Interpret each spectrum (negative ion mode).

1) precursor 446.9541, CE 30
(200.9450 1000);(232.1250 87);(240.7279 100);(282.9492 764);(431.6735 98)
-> Reads as inorganic or metal-containing ion. Elutes at 1587 s.

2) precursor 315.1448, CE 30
(53.6110 197);(59.0139 1000) C2H3O2-;(147.4135 227);(173.0460 264) C7H9O5- loss of C8H14O2
-> Ion formula probably C15H23O7-. This scan alone may not settle the call. Elutes at 1587 s.

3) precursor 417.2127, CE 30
(59.0140 1000) C2H3O2-;(63.4195 278);(67.4828 305);(80.0442 261)
-> Ion formula probably C20H33O9-. This scan alone may not settle the call. The spectrum may be mixed. Elutes at 1587 s.

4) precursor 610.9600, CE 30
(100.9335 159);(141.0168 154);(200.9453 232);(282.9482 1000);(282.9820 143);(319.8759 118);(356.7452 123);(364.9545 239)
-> Reads as inorganic or metal-containing ion. Elutes at 1587 s.

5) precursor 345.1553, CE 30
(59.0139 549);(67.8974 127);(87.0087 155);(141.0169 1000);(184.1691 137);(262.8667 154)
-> The ion is C16H25O8-. This scan alone may not settle the call. Much of the strong signal is not assigned to this ion. The spectrum may be mixed. Elutes at 1588 s.

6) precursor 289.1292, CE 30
(50.8697 298);(57.8568 260);(59.0138 1000) C2H3O2-
-> The ion is C13H21O7-. This scan alone may not settle the call. Elutes at 1588 s.

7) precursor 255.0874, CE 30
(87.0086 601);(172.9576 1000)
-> Ion formula probably C12H15O6-. This scan alone may not settle the call. The spectrum may be mixed. Elutes at 1588 s.

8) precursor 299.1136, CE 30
(59.0138 1000) C2H3O2-;(72.2846 203);(120.7013 181);(174.9959 203);(200.9460 294)
-> Ion formula probably C14H19O7-. The spectrum may be mixed. Elutes at 1588 s.

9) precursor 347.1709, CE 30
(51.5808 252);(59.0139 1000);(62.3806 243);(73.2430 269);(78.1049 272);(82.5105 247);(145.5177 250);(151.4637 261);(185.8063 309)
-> The ion is C16H27O8-. Much of the strong signal is not assigned to this ion. Elutes at 1588 s.

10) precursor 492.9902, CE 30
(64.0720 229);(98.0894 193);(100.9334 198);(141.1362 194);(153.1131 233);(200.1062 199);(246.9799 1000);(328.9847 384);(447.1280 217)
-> Reads as inorganic or metal-containing ion. This scan alone may not settle the call. The spectrum may be mixed. Elutes at 1588 s.

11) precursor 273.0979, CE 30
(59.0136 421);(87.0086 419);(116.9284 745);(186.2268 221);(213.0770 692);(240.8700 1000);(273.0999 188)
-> The ion is C12H17O7-. This scan alone may not settle the call. The spectrum may be mixed. Elutes at 1589 s.

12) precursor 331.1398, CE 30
(53.1038 132);(59.0138 1000) C2H3O2-;(60.1968 133);(120.6563 149);(271.1190 198) C13H19O6- loss of C2H4O2
-> The ion is C15H23O8-. Elutes at 1589 s.

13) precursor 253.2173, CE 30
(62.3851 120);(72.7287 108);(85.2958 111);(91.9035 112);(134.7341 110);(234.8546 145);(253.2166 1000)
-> The ion is C16H29O2-. This scan alone may not settle the call. The spectrum may be mixed. Elutes at 1589 s.

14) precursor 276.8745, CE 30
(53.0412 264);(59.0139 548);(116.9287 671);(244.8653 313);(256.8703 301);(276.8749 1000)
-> Reads as inorganic or metal-containing ion. The spectrum may be mixed. Elutes at 1589 s.

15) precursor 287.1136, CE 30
(59.0138 1000) C2H3O2-;(190.6100 287);(287.1148 386) precursor
-> The ion is C13H19O7-. This scan alone may not settle the call. Elutes at 1589 s.

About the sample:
Organism: Caenorhabditis elegans
Acquired on: Thermo Orbitrap ID-X Tribrid
Study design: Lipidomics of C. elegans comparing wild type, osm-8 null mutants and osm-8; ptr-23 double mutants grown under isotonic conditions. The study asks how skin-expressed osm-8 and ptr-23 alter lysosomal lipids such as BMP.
Method: negative mode lipidomics, C18
Time: day 1 adult
Material: whole worms (day 1 adults)
Medium: NGM plates with OP50, 51 mM NaCl
Genotype: osm-8(dr170) mutant
Project: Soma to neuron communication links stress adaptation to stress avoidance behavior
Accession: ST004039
